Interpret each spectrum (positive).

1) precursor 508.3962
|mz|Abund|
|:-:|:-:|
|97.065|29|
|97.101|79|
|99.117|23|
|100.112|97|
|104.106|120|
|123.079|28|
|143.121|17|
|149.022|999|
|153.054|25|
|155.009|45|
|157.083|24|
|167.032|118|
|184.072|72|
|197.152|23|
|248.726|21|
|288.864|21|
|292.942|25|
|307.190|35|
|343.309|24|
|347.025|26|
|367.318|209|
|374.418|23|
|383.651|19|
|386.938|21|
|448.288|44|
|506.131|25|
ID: Tentative composition C30H54NO5+. The call may need more than this one scan. RT 23.0 min.

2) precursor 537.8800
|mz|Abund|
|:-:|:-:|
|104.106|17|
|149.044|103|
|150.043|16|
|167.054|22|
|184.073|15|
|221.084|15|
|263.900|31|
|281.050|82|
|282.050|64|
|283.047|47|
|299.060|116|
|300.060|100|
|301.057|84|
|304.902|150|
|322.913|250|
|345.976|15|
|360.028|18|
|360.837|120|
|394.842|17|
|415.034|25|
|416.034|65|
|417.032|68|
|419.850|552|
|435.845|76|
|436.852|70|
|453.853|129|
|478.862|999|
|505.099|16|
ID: Likely inorganic or metal-containing ion. RT 25.2 min.

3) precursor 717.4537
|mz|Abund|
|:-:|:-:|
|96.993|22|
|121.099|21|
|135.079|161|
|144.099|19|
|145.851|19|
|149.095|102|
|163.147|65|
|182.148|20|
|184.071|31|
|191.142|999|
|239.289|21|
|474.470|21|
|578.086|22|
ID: Tentatively Antioxidant TH-1790, Cc1cc(C(C)(C)C)c(O)c(C)c1Cn1c(=O)n(Cc2c(C)cc(C(C)(C)C)c(O)c2C)c(=O)n(Cc2c(C)cc(C(C)(C)C)c(O)c2C)c1=O (C42H57N3O6, [M+NH4]+). RT 25.6 min.
Candidates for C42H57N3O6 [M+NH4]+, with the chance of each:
0.65 Antioxidant TH-1790, Cc1cc(C(C)(C)C)c(O)c(C)c1Cn1c(=O)n(Cc2c(C)cc(C(C)(C)C)c(O)c2C)c(=O)n(Cc2c(C)cc(C(C)(C)C)c(O)c2C)c1=O
0.35 other

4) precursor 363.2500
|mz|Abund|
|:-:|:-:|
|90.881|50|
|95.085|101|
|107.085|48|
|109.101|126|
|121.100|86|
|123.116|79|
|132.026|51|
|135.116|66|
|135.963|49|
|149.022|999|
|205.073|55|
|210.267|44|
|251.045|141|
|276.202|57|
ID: Tentatively Diheptyl phthalate, CCCCCCCOC(=O)c1ccccc1C(=O)OCCCCCCC or a related isomer (C22H34O4, [M+H]+). RT 25.2 min.

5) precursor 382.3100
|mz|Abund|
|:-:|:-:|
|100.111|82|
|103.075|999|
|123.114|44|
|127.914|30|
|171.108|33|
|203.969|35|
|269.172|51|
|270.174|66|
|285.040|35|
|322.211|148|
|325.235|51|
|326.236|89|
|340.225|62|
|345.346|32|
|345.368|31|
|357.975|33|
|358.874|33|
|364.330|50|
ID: Low-mass fragments fit 103.075 C5H11O2+, 100.111 C6H14N+. Formula: undetermined. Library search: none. RT 23.3 min.

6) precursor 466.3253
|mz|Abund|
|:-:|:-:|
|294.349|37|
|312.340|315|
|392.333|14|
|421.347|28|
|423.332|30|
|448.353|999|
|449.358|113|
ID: Ion formula C23H49NO6P+; adduct and structure open. A better scan would help confirm this. Much of the strong signal is not assigned to this ion. RT 23.7 min.

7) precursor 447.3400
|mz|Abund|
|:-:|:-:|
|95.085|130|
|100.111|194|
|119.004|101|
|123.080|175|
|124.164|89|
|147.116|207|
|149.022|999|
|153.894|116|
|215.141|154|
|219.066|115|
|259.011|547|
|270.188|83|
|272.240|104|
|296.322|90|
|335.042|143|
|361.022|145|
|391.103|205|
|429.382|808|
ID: Low-mass fragments fit 147.116 C11H15+, 123.080 C8H11O+, 100.111 C6H14N+, 95.085 C7H11+. Formula: undetermined. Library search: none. RT 23.1 min.

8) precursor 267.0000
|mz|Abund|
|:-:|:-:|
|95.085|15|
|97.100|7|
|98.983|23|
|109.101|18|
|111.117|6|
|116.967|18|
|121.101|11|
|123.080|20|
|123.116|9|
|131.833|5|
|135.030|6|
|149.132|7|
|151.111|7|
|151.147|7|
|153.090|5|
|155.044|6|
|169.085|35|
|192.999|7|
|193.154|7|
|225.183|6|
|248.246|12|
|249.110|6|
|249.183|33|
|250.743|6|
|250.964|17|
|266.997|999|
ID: Low-mass fragments fit 155.044 C6H7N2O3+. Formula: undetermined. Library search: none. RT 22.8 min.

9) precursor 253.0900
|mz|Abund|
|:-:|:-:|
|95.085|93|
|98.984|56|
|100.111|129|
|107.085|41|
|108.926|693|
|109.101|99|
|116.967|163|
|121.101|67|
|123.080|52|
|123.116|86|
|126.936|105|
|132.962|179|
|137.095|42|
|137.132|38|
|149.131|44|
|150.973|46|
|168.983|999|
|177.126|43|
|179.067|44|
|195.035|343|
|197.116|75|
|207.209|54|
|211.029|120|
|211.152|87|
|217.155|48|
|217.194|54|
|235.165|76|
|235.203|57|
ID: Low-mass fragments fit 123.116 C9H15+, 123.080 C8H11O+, 121.101 C9H13+, 109.101 C8H13+, 95.085 C7H11+. Formula: undetermined. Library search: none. RT 24.0 min.

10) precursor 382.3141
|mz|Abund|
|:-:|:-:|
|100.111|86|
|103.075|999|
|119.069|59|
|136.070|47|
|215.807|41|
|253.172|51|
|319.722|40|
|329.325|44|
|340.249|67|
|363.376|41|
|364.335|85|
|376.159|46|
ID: Low-mass fragments fit 119.069 C5H11O3+, 103.075 C5H11O2+, 100.111 C6H14N+. Formula: undetermined. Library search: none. RT 25.8 min.

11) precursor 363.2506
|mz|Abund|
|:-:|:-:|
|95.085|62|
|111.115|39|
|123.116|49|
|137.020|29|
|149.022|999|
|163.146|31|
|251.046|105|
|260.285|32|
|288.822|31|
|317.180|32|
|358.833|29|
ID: Low-mass fragments fit 95.085 C7H11+. Tentative formulas, best first: C22H35O4+ (score 0.78, explains 48%). Top candidate: [M+H]+ of C22H34O4. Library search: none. RT 22.9 min.

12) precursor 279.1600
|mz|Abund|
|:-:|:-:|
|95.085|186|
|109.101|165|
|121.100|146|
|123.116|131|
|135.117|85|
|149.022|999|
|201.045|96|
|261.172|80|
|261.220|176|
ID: Low-mass fragments fit 123.116 C9H15+, 121.100 C9H13+, 109.101 C8H13+, 95.085 C7H11+. Tentative formulas, best first: C13H27O4S+ (score 0.45, explains 66%). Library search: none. RT 25.8 min.

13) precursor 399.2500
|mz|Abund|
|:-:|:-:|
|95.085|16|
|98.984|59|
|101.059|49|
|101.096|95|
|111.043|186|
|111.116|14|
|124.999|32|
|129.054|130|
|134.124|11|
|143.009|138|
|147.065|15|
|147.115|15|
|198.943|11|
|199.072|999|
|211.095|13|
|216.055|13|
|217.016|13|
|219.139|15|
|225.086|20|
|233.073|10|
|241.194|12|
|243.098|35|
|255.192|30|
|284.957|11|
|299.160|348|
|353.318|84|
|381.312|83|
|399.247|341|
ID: [M+H]+ of C18H39O7P; probably Tri(butoxyethyl)phosphate, CCCCOCCOP(=O)(OCCOCCCC)OCCOCCCC or a near isomer. Likely class: Organic phosphoric acids and derivatives. RT 25.1 min.
Candidates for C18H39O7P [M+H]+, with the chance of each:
0.45 Tri(butoxyethyl)phosphate, CCCCOCCOP(=O)(OCCOCCCC)OCCOCCCC
0.55 other

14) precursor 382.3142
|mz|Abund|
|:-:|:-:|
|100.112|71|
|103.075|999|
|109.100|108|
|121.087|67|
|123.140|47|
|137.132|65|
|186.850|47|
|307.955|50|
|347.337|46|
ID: Low-mass fragments fit 137.132 C10H17+, 109.100 C8H13+, 103.075 C5H11O2+, 100.112 C6H14N+. Formula: undetermined. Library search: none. RT 24.4 min.

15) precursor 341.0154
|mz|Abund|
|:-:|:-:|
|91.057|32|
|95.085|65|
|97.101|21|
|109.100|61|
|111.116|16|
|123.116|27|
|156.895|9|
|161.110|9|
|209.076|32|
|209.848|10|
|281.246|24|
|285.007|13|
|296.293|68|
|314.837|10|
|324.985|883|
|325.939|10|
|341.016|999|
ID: Low-mass fragments fit 109.100 C8H13+, 95.085 C7H11+. Tentative formulas, best first: C14H14ClN2O2S2+ (score 0.48, explains 54%). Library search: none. RT 24.1 min.

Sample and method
Sample origin: Mus musculus
Instrument: LTQ Orbitrap Velos
Method: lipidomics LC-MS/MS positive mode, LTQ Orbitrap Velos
Treatment: mock infection (PBS)
Material: lung
Time: 2 days
Dataset: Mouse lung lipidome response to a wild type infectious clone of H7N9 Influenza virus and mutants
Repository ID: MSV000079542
